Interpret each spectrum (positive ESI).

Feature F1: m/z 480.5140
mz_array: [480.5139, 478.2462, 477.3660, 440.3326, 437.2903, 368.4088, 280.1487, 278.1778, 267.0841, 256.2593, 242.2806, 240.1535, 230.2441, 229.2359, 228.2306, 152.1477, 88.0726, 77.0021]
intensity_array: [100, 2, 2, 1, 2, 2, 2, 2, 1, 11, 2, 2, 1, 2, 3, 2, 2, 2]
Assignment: Ion C32H66NO+, likely [M+H]+ of C32H65NO; structure open. Retention time: 563 s.

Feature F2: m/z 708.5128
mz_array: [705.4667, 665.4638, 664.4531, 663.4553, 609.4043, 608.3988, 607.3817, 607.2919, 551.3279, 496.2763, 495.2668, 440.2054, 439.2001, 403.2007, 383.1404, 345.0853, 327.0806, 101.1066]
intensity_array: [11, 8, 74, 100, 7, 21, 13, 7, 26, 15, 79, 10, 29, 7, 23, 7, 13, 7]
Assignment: Low-mass fragments fit 101.1066 C5H13N2+. Formula candidates: C37H75NO9P+, score 0.11. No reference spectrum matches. Retention time: 573 s.

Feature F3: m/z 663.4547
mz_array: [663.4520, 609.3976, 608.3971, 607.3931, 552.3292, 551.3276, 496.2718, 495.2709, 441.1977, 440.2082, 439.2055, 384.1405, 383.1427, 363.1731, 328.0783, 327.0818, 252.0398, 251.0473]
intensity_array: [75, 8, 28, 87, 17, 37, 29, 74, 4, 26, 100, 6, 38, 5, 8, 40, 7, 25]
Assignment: Composition C42H64O4P+; not identified further. This scan alone may not settle the call. Retention time: 574 s.

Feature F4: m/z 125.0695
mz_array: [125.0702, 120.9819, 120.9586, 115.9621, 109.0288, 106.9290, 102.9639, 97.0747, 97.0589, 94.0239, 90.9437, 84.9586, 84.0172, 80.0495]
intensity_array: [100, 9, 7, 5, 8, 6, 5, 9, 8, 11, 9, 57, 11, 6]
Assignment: Mass differences fit CO to 97.0747. Low-mass fragments fit 97.0747 C5H9N2+, 80.0495 C5H6N+. No formula scored well. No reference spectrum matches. Retention time: 627 s.

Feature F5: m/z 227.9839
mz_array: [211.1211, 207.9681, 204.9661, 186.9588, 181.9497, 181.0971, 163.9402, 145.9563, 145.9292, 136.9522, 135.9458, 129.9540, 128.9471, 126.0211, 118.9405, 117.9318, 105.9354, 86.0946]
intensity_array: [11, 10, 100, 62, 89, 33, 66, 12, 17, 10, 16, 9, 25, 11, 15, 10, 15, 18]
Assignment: Likely inorganic or metal-containing ion. Retention time: 627 s.

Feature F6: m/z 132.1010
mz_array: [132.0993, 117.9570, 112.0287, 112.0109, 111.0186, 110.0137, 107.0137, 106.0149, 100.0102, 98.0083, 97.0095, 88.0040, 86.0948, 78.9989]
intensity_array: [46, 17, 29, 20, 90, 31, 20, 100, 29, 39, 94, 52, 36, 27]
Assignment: Mass differences fit CH2O2 to 86.0948. Low-mass fragments fit 86.0948 C5H12N+. Commonly read as 86.0948 (leucine or isoleucine immonium), though other structures fit. No formula scored well. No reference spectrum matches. Retention time: 715 s.

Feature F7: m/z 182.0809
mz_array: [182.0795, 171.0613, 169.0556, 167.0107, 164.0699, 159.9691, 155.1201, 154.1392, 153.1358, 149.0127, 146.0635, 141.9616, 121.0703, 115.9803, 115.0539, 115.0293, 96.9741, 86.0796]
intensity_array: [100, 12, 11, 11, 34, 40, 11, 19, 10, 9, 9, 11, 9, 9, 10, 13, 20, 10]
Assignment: Ion formula probably C9H12NO3+. Retention time: 732 s.

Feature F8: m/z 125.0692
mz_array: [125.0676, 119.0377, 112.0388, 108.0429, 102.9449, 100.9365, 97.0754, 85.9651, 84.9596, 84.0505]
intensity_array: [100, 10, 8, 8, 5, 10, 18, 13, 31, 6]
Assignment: Mass differences fit NH3 to 108.0429. Low-mass fragments fit 97.0754 C5H9N2+. No formula scored well. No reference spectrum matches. Retention time: 767 s.

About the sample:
Source given for the study: Escherichia coli
MS platform: maXis 4G
Extract: solid-phase extraction, methanol eluate
Material: culture supernatant
Medium: tryptic soy broth
Project: AMG Bloom Attack
Keywords: bacteria, cultures, bloom
